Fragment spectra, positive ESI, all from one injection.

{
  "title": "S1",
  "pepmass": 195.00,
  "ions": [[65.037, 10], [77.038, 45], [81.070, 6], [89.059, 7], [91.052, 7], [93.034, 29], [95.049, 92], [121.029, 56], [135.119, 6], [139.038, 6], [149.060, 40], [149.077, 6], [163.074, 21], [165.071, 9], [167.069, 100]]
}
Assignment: No formula scored well. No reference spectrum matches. Retention 940 s.

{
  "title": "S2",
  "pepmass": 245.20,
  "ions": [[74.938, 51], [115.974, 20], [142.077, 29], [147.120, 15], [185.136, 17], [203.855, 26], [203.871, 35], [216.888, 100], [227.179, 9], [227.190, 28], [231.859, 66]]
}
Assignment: Reads as inorganic or metal-containing ion. A better scan would help confirm this. Retention 937 s.

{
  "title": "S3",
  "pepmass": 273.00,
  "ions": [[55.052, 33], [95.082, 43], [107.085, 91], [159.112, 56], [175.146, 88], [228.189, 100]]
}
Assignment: Reads as inorganic or metal-containing ion. A better scan would help confirm this. Retention 938 s.

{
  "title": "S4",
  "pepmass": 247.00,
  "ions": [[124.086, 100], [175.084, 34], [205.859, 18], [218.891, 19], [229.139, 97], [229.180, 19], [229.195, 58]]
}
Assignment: Reads as inorganic or metal-containing ion. A better scan would help confirm this. Retention 937 s.

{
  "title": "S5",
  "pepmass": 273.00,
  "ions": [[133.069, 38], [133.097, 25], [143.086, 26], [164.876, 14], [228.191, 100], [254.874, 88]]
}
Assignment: Reads as inorganic or metal-containing ion. A better scan would help confirm this. Retention 940 s.

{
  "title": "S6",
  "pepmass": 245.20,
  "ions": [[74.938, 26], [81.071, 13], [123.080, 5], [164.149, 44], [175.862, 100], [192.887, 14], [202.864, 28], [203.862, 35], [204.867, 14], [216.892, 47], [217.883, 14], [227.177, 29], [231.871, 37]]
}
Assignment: Reads as inorganic or metal-containing ion. A better scan would help confirm this. Retention 940 s.

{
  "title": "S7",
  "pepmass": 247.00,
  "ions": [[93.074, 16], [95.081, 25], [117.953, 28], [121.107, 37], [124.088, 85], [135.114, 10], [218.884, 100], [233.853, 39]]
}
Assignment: Reads as inorganic or metal-containing ion. A better scan would help confirm this. Retention 940 s.

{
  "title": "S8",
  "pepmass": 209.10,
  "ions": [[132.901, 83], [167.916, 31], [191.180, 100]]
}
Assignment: Reads as inorganic or metal-containing ion. A better scan would help confirm this. Retention 940 s.

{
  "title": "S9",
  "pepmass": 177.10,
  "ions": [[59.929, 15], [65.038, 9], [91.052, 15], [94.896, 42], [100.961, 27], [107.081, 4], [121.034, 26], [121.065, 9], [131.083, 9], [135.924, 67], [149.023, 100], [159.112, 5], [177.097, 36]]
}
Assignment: No formula scored well. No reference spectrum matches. Retention 939 s.

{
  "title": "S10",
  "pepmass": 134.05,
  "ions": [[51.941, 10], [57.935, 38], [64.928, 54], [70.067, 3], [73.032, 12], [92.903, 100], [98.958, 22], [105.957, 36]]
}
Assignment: Reads as inorganic or metal-containing ion. Retention 938 s.

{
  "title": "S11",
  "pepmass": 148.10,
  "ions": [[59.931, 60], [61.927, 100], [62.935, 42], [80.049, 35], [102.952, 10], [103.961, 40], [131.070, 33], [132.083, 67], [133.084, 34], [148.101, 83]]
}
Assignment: Reads as inorganic or metal-containing ion. A better scan would help confirm this. Retention 938 s.

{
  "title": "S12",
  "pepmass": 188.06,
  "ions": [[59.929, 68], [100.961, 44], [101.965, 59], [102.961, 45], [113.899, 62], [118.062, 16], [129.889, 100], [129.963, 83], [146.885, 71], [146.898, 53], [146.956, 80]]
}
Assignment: Reads as inorganic or metal-containing ion. A better scan would help confirm this. Retention 938 s.

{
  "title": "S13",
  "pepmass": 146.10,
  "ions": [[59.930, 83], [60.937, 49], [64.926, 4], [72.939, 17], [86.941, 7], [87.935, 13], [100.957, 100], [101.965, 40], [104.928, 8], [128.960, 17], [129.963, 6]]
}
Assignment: Reads as inorganic or metal-containing ion. Retention 939 s.

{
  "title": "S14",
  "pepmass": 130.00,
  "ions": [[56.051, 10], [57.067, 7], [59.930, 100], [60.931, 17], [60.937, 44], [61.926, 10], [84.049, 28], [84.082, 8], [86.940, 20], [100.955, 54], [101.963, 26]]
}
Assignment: Reads as inorganic or metal-containing ion. Retention 939 s.

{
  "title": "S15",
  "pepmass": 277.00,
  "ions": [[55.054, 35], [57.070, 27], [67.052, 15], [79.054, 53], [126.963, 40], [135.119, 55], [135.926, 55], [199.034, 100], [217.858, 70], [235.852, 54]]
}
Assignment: Fragments with one fitting formula: 79.054 C6H7+, 57.070 C4H9+, 55.054 C4H7+. No formula scored well. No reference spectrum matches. Retention 939 s.

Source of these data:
Sample origin: Mus musculus
Acquired on: ABI Sciex 5600 TripleTOF
Preparation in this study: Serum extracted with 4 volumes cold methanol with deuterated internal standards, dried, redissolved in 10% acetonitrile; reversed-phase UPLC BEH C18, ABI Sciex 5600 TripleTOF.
Sample: genotype: Ahr heterozygous (Ahr+/-); treatment: none (chow diet); material: serum; chromatography: Reversed phase; ACQUITY UPLC BEH C18 (100 x 2.1mm,1.7um)
Dataset: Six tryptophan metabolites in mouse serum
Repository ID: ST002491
